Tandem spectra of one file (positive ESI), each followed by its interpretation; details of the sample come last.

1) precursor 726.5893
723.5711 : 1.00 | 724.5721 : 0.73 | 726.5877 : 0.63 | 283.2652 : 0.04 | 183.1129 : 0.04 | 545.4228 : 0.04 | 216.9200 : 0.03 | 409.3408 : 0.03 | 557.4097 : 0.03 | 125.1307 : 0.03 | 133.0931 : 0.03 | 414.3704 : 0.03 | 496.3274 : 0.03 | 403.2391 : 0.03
Best ion formula, uncertain: C42H80NO8+. This scan alone may not settle the call. RT 11.0 min.

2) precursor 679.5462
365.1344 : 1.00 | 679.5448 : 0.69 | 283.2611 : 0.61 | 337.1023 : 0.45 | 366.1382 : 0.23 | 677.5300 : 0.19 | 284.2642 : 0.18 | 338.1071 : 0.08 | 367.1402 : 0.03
Formula candidates: C39H76NaO7+ 0.30. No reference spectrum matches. RT 11.1 min.

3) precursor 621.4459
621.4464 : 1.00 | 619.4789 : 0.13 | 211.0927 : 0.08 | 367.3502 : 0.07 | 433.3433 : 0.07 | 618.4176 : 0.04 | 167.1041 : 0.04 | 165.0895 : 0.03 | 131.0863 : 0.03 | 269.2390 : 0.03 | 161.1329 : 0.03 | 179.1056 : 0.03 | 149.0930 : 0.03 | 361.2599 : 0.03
Best ion formula, uncertain: C38H62NaO5+. This ion alone may not settle the call. RT 10.9 min.

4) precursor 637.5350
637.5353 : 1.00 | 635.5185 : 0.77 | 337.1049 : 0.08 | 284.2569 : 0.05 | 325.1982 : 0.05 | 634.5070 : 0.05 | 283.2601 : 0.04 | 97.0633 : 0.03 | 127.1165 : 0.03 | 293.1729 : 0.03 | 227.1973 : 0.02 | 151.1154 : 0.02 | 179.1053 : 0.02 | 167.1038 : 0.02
Best ion formula, uncertain: C39H73O6+. This scan alone may not settle the call. RT 11.1 min.

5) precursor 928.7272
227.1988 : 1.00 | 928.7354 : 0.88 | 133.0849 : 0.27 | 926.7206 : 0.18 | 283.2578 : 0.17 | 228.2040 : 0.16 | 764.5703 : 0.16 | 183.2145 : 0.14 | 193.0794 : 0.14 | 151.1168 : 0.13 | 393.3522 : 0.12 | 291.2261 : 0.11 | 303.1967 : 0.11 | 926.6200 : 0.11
No confident formula. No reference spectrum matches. RT 11.0 min.

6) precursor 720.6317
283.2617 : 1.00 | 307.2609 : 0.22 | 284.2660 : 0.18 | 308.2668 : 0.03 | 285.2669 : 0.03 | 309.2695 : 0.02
Tentatively CCCCCCCCCCCCCCCC(=O)OCCOCCOCCOCCOCCOCCOCCCCCCCCCCCCC or a related isomer (C41H82O8, [M+NH4]+). Estimated probability 0.65. RT 10.8 min.
Assigned peaks: 283.2617 C18H35O2+; 307.2609 C20H35O2+
Chance of each structure for C41H82O8 [M+NH4]+: CCCCCCCCCCCCCCCC(=O)OCCOCCOCCOCCOCCOCCOCCCCCCCCCCCCC: 0.65; not listed: 0.35

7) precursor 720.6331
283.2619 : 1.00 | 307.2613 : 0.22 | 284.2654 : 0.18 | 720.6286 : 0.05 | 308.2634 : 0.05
Tentatively CCCCCCCCCCCCCCCC(=O)OCCOCCOCCOCCOCCOCCOCCCCCCCCCCCCC or a related isomer (C41H82O8, [M+NH4]+). Estimated probability 0.65. RT 10.9 min.
Assigned peaks: 283.2619 C18H35O2+; 307.2613 C20H35O2+; 720.6286 C41H86NO8+ (precursor)
Chance of each structure for C41H82O8 [M+NH4]+: CCCCCCCCCCCCCCCC(=O)OCCOCCOCCOCCOCCOCCOCCCCCCCCCCCCC: 0.65; not listed: 0.35

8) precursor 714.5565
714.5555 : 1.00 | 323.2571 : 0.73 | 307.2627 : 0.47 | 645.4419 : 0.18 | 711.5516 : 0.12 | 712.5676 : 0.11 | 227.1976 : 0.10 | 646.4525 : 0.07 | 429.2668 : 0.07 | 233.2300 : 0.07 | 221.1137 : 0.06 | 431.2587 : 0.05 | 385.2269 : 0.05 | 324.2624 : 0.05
No confident formula. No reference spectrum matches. RT 11.2 min.

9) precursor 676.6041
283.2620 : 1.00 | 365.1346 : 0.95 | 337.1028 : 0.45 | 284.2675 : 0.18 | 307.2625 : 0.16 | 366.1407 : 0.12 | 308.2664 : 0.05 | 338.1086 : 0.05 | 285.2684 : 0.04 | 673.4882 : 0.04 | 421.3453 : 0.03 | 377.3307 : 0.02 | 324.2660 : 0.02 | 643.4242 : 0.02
Likely CCCCCCCCCCCCCCCC(=O)OCCOCCOCCOCCOCCOCCCCCCCCCCCCC or a close isomer (C39H78O7, [M+NH4]+). RT 10.9 min.

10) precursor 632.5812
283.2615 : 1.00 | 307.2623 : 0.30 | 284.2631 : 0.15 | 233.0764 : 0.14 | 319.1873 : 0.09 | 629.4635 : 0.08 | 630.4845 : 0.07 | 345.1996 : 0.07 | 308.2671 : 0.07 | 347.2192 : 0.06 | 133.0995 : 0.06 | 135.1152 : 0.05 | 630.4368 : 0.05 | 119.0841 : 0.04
Likely formula C37H74O6 ([M+NH4]+, ion C37H78NO6+). Likely class: Fatty Acyls. This scan alone may not settle the call. Estimated probability 0.91. RT 11.0 min.
Assigned peaks: 283.2615 C18H35O2+; 307.2623 C20H35O2+
Chance of each structure for C37H74O6 [M+NH4]+: CCCCCCCCCCCCCCCC(=O)OCCOCCOCCOCCOCCCCCCCCCCCCC: 0.45; not listed: 0.55

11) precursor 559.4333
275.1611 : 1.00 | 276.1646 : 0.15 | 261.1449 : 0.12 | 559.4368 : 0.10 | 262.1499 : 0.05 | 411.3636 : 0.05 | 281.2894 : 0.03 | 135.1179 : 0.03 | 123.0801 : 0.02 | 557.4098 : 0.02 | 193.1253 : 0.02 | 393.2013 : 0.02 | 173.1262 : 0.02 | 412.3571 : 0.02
Best ion formula, uncertain: C33H60NaO5+. This scan alone may not settle the call. Estimated probability 0.75. RT 10.9 min.
Assigned peaks: 261.1449 C14H22NaO3+; 275.1611 C15H24NaO3+; 559.4368 C33H60NaO5+ (precursor)

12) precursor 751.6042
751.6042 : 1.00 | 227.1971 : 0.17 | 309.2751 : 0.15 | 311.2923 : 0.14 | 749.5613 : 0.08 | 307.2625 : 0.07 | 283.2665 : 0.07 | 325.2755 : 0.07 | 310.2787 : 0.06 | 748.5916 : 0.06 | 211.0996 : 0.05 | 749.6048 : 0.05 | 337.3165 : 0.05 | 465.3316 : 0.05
No confident formula. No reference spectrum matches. RT 10.9 min.

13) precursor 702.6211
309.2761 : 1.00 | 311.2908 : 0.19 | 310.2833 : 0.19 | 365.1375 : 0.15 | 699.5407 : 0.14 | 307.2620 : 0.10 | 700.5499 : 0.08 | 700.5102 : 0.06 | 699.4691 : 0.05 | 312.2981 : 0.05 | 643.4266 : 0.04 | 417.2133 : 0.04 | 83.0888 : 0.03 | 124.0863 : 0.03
Best ion formula, uncertain: C41H84NO7+. This ion alone may not settle the call. RT 10.9 min.

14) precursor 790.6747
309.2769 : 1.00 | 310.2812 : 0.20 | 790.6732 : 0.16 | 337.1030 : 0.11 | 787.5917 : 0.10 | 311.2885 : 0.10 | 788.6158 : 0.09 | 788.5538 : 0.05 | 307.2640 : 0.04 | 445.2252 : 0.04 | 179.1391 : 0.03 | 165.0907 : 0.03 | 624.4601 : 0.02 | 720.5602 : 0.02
Likely formula C45H88O9 ([M+NH4]+, ion C45H92NO9+). This scan alone may not settle the call. Estimated probability 0.74. RT 10.8 min.
Assigned peaks: 309.2769 C20H37O2+; 790.6732 C45H92NO9+ (precursor)
Chance of each structure for C45H88O9 [M+NH4]+: CCCCCCCCC=CCCCCCCCC(=O)OCCOCCOCCOCCOCCOCCOCCOCCCCCCCCCCCCC (in silico): 0.15; not listed: 0.85

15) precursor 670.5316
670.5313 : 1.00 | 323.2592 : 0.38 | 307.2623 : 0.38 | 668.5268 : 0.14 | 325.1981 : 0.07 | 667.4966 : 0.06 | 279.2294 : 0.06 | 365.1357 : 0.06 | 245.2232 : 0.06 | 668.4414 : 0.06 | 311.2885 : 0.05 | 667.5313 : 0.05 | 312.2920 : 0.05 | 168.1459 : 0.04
No confident formula. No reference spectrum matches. RT 11.2 min.

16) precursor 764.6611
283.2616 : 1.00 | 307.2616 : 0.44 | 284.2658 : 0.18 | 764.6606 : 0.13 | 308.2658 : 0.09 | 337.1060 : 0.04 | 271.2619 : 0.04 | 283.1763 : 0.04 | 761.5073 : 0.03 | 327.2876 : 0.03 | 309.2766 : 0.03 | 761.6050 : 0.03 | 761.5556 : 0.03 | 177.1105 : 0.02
Best ion formula, uncertain: C43H90NO9+. Estimated probability 0.66. RT 10.8 min.
Assigned peaks: 271.2619 C17H35O2+; 283.2616 C18H35O2+; 307.2616 C20H35O2+; 764.6606 C43H90NO9+ (precursor)
Chance of each structure for C43H86O9 [M+NH4]+: CCCCCCCCCCCCCCCC(=O)OCCOCCOCCOCCOCCOCCOCCOCCCCCCCCCCCCC: 0.48; not listed: 0.52

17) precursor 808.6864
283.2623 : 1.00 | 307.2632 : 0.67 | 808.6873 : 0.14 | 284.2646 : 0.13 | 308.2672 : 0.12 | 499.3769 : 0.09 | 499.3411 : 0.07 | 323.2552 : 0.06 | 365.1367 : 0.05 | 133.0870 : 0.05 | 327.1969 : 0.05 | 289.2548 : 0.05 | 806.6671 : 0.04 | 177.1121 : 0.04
Likely CCCCCCCCCCCCCCCC(=O)OCCOCCOCCOCCOCCOCCOCCOCCOCCCCCCCCCCCCC or a close isomer (C45H90O10, [M+NH4]+). Estimated probability 0.71. RT 10.8 min.
Assigned peaks: 283.2623 C18H35O2+; 307.2632 C20H35O2+; 808.6873 C45H94NO10+ (precursor)
Chance of each structure for C45H90O10 [M+NH4]+: CCCCCCCCCCCCCCCC(=O)OCCOCCOCCOCCOCCOCCOCCOCCOCCCCCCCCCCCCC: 0.71; not listed: 0.29

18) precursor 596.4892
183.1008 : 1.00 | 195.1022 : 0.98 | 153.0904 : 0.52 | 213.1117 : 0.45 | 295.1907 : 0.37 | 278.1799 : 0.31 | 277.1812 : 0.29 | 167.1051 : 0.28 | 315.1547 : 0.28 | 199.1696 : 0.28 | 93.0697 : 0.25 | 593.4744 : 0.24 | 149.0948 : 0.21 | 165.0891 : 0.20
Best ion formula, uncertain: C35H66NO6+. This scan alone may not settle the call. RT 10.7 min.

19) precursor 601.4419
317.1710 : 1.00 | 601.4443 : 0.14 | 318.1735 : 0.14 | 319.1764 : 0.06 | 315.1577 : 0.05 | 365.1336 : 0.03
Best ion formula, uncertain: C37H61O6+. This scan alone may not settle the call. Much of the strong signal is not assigned to this ion. RT 10.8 min.

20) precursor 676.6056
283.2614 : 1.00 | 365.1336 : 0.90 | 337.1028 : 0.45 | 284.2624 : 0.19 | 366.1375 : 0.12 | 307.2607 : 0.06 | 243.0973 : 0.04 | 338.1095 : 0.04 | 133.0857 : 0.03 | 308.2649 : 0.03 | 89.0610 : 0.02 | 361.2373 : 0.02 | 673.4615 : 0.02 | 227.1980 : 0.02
Likely CCCCCCCCCCCCCCCC(=O)OCCOCCOCCOCCOCCOCCCCCCCCCCCCC or a close isomer (C39H78O7, [M+NH4]+). RT 10.9 min.

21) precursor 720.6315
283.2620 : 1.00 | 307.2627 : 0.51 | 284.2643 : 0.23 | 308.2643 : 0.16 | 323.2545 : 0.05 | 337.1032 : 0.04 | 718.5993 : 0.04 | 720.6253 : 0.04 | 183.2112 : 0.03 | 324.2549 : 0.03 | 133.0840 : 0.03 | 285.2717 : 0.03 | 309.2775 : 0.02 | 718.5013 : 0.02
Tentatively CCCCCCCCCCCCCCCC(=O)OCCOCCOCCOCCOCCOCCOCCCCCCCCCCCCC or a related isomer (C41H82O8, [M+NH4]+). Estimated probability 0.62. RT 11.0 min.
Assigned peaks: 283.2620 C18H35O2+; 307.2627 C20H35O2+; 720.6253 C41H86NO8+ (precursor)
Chance of each structure for C41H82O8 [M+NH4]+: CCCCCCCCCCCCCCCC(=O)OCCOCCOCCOCCOCCOCCOCCCCCCCCCCCCC: 0.62; not listed: 0.38

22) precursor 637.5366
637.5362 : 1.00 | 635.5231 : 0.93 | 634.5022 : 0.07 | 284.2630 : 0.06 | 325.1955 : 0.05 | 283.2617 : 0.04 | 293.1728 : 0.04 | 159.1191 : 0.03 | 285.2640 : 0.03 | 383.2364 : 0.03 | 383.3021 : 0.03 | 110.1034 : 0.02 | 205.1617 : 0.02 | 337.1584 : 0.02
Best ion formula, uncertain: C39H73O6+. This scan alone may not settle the call. RT 11.1 min.

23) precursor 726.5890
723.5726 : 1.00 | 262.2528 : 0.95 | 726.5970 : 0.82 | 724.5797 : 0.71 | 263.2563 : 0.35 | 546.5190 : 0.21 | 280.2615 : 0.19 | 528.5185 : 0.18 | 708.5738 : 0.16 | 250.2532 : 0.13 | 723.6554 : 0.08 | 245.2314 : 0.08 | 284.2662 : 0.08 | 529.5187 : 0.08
Composition C42H80NO8+; not identified further. This scan alone may not settle the call. RT 11.2 min.

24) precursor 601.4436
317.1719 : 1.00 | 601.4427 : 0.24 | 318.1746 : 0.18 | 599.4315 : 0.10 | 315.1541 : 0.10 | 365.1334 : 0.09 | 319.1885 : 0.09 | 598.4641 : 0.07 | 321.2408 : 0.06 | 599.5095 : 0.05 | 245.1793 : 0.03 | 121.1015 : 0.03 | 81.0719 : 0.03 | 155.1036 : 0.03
Best ion formula, uncertain: C37H61O6+. This scan alone may not settle the call. RT 10.7 min.

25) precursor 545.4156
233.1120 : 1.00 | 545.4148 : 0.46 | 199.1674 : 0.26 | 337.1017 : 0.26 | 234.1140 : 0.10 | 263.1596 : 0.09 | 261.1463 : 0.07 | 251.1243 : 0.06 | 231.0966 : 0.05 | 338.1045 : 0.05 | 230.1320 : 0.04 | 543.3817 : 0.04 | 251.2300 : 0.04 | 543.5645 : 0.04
Best ion formula, uncertain: C32H58NaO5+. This scan alone may not settle the call. Much of the strong signal is not assigned to this ion. RT 11.0 min.

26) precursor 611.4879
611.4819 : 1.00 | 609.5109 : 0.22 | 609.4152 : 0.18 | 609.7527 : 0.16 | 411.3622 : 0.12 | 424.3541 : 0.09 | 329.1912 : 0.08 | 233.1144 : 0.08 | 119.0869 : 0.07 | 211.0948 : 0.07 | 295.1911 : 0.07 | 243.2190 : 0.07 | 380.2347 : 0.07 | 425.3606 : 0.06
No confident formula. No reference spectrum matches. RT 11.0 min.

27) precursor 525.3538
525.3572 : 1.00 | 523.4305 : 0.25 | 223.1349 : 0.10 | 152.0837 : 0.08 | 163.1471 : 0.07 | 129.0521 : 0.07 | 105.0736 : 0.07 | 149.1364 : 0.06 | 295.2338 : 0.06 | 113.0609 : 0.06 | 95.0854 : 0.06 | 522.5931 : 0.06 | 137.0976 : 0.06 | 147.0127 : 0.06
Small ions: 163.1471 C12H19+, 95.0854 C7H11+. No confident formula. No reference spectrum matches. RT 10.7 min.

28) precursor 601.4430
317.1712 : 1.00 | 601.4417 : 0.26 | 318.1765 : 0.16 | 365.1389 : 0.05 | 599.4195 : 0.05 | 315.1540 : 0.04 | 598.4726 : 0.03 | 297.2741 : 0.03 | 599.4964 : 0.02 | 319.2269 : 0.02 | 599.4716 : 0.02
Best ion formula, uncertain: C37H61O6+. This scan alone may not settle the call. Much of the strong signal is not assigned to this ion. RT 10.7 min.

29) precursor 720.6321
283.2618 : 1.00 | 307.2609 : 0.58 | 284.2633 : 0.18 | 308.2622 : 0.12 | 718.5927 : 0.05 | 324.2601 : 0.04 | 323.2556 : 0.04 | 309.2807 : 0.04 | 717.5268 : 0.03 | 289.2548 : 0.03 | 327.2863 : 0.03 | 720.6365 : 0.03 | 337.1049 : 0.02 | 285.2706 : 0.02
Tentatively CCCCCCCCCCCCCCCC(=O)OCCOCCOCCOCCOCCOCCOCCCCCCCCCCCCC or a related isomer (C41H82O8, [M+NH4]+). Estimated probability 0.62. RT 11.0 min.
Assigned peaks: 283.2618 C18H35O2+; 307.2609 C20H35O2+; 720.6365 C41H86NO8+ (precursor)
Chance of each structure for C41H82O8 [M+NH4]+: CCCCCCCCCCCCCCCC(=O)OCCOCCOCCOCCOCCOCCOCCCCCCCCCCCCC: 0.62; not listed: 0.38

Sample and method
Organism or sample type: Homo sapiens
Instrument: maXis
Study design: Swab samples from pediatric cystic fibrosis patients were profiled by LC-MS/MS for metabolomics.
Clinical group: pediatric cystic fibrosis
Method: maXis LC-MS/MS
Dataset: Pediatric CF samples
Repository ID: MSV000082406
